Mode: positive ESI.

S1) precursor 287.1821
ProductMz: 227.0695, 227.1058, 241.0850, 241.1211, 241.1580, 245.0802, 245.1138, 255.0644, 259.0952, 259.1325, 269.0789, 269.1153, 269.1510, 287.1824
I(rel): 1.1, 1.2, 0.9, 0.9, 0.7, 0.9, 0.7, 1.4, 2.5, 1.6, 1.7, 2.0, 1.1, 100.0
Tentative composition C13H28NaO5+. This ion alone may not settle the call. RT 343 s.

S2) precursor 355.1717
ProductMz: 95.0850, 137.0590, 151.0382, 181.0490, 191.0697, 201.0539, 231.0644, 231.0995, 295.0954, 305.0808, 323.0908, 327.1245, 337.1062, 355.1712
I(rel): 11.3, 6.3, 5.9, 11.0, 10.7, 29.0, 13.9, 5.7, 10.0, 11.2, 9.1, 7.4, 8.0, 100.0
Tentative composition C16H28NaO7+. This spectrum alone may not be enough to confirm it. RT 406 s.

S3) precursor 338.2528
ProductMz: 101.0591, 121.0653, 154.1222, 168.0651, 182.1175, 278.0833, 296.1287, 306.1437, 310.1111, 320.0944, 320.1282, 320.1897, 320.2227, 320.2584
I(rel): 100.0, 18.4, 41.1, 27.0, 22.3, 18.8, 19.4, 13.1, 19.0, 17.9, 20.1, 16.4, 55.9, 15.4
Tentative composition C16H36NO6+. This ion alone may not settle the call. RT 339 s.

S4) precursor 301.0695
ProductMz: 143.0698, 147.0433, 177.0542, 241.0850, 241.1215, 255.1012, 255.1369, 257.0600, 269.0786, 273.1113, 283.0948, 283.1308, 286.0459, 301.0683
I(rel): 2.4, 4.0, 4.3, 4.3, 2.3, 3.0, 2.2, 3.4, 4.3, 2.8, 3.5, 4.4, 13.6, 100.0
Composition C16H13O6+; not identified further. RT 377 s.

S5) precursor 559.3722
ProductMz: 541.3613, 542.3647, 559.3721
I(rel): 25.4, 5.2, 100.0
Tentative composition C32H51N2O6+. RT 410 s.
Fragment ions: m/z 559.3721 C32H51N2O6+ (precursor) | m/z 541.3613 C32H49N2O5+ (loss of H2O)
Candidates for C32H50N2O6 [M+H]+, with the chance of each: CC1CC(C)CC(C)C(O)C(C#N)=CC=CCC(C2CCCC2C(=O)N2CCOCC2)OC(=O)CC(O)C(C)C1 12% | CC1(C)CC(C(CC(=O)O)NC(=O)CON=C2C=C3CCC4C(CCC5(C)C4CCC5(C)O)C3(C)CC2)CCO1 4% | none of these 84%

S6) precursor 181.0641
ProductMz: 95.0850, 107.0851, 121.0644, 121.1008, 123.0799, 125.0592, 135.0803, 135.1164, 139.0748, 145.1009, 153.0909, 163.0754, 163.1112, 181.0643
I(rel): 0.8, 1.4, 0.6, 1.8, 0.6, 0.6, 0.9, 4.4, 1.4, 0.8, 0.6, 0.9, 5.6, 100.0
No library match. No formula scored well. Fragments with one fitting formula: 107.0851 C8H11+. RT 408 s.

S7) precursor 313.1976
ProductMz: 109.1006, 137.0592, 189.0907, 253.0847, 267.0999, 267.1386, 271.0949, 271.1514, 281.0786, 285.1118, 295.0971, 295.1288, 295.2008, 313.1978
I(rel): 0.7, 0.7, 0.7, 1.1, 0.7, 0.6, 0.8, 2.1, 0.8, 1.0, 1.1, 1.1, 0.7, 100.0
Composition C15H30NaO5+; not identified further. This scan alone may not settle the call. RT 406 s.

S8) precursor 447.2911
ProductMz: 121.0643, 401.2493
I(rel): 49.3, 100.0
Tentatively PPG (7), CC(O)COC(C)COC(C)COC(C)COC(C)COC(C)COC(C)CO (C21H44O8, [M+Na]+). Class: Organooxygen compounds. This ion alone may not settle the call. RT 380 s.
Fragment ions: m/z 401.2493 C19H38NaO7+ (loss of C2H6O) | m/z 121.0643 C8H9O+

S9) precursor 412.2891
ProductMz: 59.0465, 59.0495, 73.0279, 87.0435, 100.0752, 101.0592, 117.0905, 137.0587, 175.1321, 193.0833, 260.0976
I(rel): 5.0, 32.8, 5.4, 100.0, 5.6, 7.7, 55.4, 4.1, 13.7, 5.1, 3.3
C19H42NO8+; most likely C19H38O8 as [M+NH4]+. No structure assigned. RT 419 s.
Fragment ions: m/z 175.1321 C9H19O3+ | m/z 137.0587 C8H9O2+ | m/z 117.0905 C6H13O2+ | m/z 101.0592 C5H9O2+ | m/z 87.0435 C4H7O2+ | m/z 73.0279 C3H5O2+ | m/z 59.0495 C3H7O+

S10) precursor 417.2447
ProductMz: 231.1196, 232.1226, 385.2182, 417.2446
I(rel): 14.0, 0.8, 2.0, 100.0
C19H38NaO8+; most likely C19H38O8 as [M+Na]+. No structure assigned. This ion alone may not settle the call. RT 393 s.
Fragment ions: m/z 417.2446 C19H38NaO8+ (precursor) | m/z 385.2182 C18H34NaO7+ (loss of CH4O) | m/z 231.1196 C9H20NaO5+

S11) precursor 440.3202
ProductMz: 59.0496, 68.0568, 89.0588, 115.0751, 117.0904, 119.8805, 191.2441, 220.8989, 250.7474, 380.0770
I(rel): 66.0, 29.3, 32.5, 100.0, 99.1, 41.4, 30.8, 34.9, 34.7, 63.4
C21H46NO8+; most likely C21H42O8 as [M+NH4]+. No structure assigned. This scan alone may not settle the call. RT 400 s.
Fragment ions: m/z 117.0904 C6H13O2+ | m/z 115.0751 C6H11O2+ | m/z 89.0588 C4H9O2+ | m/z 59.0496 C3H7O+
Candidates for C21H42O8 [M+NH4]+, with the chance of each: CC(O)COC(C)COC(C)COC(C)COC(C)COC(C)COCC1CO1 (in silico) 11% | none of these 89%

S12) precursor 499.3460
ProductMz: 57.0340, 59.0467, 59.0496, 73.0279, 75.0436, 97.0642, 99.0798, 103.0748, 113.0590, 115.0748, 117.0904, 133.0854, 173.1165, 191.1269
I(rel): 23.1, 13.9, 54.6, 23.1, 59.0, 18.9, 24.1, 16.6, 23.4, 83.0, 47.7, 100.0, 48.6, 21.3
C24H51O10+; most likely C24H50O10 as [M+H]+. No structure assigned. RT 362 s.
Fragment ions: m/z 191.1269 C9H19O4+ | m/z 173.1165 C9H17O3+ | m/z 133.0854 C6H13O3+ | m/z 117.0904 C6H13O2+ | m/z 115.0748 C6H11O2+ | m/z 113.0590 C6H9O2+ | m/z 103.0748 C5H11O2+ | m/z 99.0798 C6H11O+ | m/z 97.0642 C6H9O+ | m/z 75.0436 C3H7O2+ | m/z 73.0279 C3H5O2+ | m/z 59.0496 C3H7O+ | m/z 57.0340 C3H5O+

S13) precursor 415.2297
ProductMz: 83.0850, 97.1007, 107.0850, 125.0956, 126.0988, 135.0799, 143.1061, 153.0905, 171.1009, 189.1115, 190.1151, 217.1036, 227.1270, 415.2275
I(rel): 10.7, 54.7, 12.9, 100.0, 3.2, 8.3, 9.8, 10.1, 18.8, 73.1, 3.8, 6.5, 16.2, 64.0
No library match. Ranked ion formulas (unconfirmed): C19H36NaO8+, score 0.08. Fragments with one fitting formula: 171.1009 C9H15O3+, 153.0905 C9H13O2+, 143.1061 C8H15O2+, 135.0799 C9H11O+, 125.0956 C8H13O+, 107.0850 C8H11+, 97.1007 C7H13+, 83.0850 C6H11+. RT 409 s.

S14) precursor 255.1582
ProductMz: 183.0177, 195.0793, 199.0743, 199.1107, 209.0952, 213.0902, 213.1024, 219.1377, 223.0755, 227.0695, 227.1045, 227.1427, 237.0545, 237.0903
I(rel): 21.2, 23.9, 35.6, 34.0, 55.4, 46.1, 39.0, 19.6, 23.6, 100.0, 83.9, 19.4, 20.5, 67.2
Composition C14H23O4+; not identified further. This scan alone may not settle the call. RT 367 s.

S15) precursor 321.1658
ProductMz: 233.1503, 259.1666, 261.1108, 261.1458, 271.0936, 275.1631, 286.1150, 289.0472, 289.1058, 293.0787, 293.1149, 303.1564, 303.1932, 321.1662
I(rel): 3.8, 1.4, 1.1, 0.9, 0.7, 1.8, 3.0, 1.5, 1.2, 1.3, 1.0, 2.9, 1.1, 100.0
Tentative composition C16H26NaO5+. This scan alone may not settle the call. RT 376 s.

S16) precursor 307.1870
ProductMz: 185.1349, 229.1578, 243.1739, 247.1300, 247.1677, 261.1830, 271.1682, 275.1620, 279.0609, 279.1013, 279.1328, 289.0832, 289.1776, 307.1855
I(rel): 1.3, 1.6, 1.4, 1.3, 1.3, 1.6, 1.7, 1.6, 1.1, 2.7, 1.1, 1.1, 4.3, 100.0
Tentative composition C16H28NaO4+. This spectrum alone may not be enough to confirm it. RT 410 s.

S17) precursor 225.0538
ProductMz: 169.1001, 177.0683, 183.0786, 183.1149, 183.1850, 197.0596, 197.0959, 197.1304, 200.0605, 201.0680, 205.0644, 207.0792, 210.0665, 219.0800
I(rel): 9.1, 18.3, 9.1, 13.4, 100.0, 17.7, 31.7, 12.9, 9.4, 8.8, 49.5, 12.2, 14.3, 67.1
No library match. No formula scored well. Mass differences fit CO to 197.0596. RT 412 s.

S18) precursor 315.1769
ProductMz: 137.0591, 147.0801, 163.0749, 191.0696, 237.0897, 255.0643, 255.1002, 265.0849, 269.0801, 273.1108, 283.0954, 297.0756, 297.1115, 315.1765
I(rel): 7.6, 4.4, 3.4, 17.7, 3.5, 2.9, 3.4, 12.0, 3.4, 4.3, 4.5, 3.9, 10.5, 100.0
Probably not a sample metabolite as such: calcium adduct ion, CaC14H31N2OS+. RT 353 s.

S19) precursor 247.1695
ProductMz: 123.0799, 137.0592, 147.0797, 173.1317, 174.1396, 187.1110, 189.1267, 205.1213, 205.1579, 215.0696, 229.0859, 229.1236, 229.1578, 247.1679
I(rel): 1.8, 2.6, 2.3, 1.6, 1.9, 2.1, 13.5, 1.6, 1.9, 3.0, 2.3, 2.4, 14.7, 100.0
C16H23O2+; most likely C16H22O2 as [M+H]+. No structure assigned. RT 373 s.
Fragment ions: m/z 247.1679 C16H23O2+ (precursor) | m/z 229.1578 C16H21O+ (loss of H2O) | m/z 205.1579 C14H21O+ (loss of C2H2O) | m/z 205.1213 C13H17O2+ (loss of C3H6) | m/z 189.1267 C13H17O+ (loss of C3H6O) | m/z 187.1110 C13H15O+ (loss of C3H8O) | m/z 174.1396 C13H18+• | m/z 173.1317 C13H17+ (loss of C3H6O2) | m/z 147.0797 C10H11O+ | m/z 137.0592 C8H9O2+ | m/z 123.0799 C8H11O+
Candidates for C16H22O2 [M+H]+, with the chance of each: CC(=O)C=C(C)C=CC1C(C)=CC(=O)CC1(C)C 6% | 10-butyl-2-methyltricyclo[6.3.0.01,5]undec-10-ene-3,7-dione, CCCCC1=CC23C(CC(=O)C2C)CC(=O)C3C1 5% | none of these 89%

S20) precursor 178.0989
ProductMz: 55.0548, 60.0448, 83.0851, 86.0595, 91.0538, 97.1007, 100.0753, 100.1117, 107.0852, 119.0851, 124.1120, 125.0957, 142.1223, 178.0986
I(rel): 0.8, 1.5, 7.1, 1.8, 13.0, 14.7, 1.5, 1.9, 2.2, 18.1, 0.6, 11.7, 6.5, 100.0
Composition C8H17ClNO+; not identified further. This scan alone may not settle the call. RT 345 s.

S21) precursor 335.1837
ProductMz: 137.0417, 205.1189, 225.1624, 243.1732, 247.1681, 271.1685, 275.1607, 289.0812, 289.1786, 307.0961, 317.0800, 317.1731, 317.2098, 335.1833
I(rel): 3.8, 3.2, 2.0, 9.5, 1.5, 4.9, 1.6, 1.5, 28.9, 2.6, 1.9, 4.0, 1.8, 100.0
C19H27O5+; most likely C19H26O5 as [M+H]+. No structure assigned. RT 405 s.
Fragment ions: m/z 335.1833 C19H27O5+ (precursor) | m/z 317.1731 C19H25O4+ (loss of H2O) | m/z 289.1786 C18H25O3+ (loss of CH2O2) | m/z 271.1685 C18H23O2+ (loss of CH2O2 + H2O) | m/z 247.1681 C16H23O2+ (loss of C3H4O3) | m/z 243.1732 C17H23O+ (loss of C2H4O4) | m/z 225.1624 C17H21+

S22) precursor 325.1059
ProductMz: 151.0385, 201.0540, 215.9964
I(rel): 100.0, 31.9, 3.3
C19H17O5+; most likely C19H16O5 as [M+H]+. No structure assigned. RT 405 s.
Fragment ions: m/z 201.0540 C12H9O3+ | m/z 151.0385 C8H7O3+

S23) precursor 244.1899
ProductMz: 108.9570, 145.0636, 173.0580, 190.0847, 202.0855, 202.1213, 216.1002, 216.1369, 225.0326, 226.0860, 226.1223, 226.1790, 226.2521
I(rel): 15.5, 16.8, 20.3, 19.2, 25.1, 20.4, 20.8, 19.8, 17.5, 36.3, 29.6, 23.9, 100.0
Tentative composition C13H26NO3+. This scan alone may not settle the call. RT 386 s.

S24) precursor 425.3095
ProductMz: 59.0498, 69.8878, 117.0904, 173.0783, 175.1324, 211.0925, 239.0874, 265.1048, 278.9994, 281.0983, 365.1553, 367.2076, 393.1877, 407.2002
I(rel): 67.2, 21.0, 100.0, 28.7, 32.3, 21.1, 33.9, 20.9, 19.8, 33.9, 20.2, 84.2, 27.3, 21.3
Likely PPG (7), CC(O)COC(C)COC(C)COC(C)COC(C)COC(C)COC(C)CO (C21H44O8, [M+H]+). RT 386 s.

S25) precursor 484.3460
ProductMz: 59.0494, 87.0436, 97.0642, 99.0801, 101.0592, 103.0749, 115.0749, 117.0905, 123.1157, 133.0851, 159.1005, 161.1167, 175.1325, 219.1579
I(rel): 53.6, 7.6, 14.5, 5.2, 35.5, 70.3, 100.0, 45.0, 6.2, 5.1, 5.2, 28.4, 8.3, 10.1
C23H50NO9+; most likely C23H46O9 as [M+NH4]+. No structure assigned. RT 403 s.
Fragment ions: m/z 219.1579 C11H23O4+ | m/z 175.1325 C9H19O3+ | m/z 161.1167 C8H17O3+ | m/z 159.1005 C8H15O3+ | m/z 133.0851 C6H13O3+ | m/z 123.1157 C9H15+ | m/z 117.0905 C6H13O2+ | m/z 115.0749 C6H11O2+ | m/z 103.0749 C5H11O2+ | m/z 101.0592 C5H9O2+ | m/z 99.0801 C6H11O+ | m/z 97.0642 C6H9O+ | m/z 87.0436 C4H7O2+ | m/z 59.0494 C3H7O+

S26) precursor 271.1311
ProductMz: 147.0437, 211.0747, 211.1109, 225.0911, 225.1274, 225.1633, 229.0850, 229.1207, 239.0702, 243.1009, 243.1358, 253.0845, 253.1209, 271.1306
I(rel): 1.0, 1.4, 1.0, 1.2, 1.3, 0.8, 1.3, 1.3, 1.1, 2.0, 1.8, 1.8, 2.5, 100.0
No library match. No formula scored well. Mass differences fit H2O to 253.1209, CO to 243.1358, C2H4 to 243.1009, C3H6 to 229.0850. RT 414 s.

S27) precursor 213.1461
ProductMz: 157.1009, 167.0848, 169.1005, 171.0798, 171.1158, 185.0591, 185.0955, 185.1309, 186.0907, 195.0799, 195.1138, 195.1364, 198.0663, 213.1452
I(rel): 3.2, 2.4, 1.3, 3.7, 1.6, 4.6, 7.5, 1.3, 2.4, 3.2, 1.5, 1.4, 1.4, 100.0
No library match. No formula scored well. Mass differences fit H2O to 195.1364. RT 375 s.

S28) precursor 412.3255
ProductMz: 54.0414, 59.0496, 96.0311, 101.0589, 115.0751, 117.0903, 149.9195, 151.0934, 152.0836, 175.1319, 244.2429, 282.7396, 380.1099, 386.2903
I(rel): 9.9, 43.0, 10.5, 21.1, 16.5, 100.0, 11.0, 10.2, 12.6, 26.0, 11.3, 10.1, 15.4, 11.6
C20H46NO7+; most likely C20H42O7 as [M+NH4]+. No structure assigned. Class: Organooxygen compounds. This scan alone may not settle the call. RT 346 s.
Fragment ions: m/z 175.1319 C9H19O3+ | m/z 152.0836 C9H12O2+• | m/z 117.0903 C6H13O2+ | m/z 115.0751 C6H11O2+ | m/z 101.0589 C5H9O2+ | m/z 59.0496 C3H7O+
Candidates for C20H42O7 [M+NH4]+, with the chance of each: CCOC(C)COC(C)COC(C)COC(C)COC(C)COC(C)CO 35% | CCOCC(C)OCC(C)OCC(C)OCC(C)OCC(C)OCC(C)O 22% | none of these 43%

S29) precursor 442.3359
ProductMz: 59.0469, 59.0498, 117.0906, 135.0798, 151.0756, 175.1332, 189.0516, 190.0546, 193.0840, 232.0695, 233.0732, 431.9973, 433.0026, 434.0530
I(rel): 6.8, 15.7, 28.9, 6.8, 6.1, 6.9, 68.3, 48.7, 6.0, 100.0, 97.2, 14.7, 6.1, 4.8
Composition C21H48NO8+; not identified further. This scan alone may not settle the call. Some main peaks are unassigned, so the spectrum may be mixed. RT 396 s.

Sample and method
Source given for the study: environmental samples
MS platform: LTQ Orbitrap Elite
Study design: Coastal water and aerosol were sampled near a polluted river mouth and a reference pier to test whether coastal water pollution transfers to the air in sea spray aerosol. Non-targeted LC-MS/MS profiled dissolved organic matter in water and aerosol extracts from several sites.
Sample: material: aerosol; method: LC-MS/MS positive mode, LTQ Orbitrap Elite; site: Imperial Beach; setting: coastal air; latitude and longitude as deposited: 32.58 N, 117.13 W
Dataset: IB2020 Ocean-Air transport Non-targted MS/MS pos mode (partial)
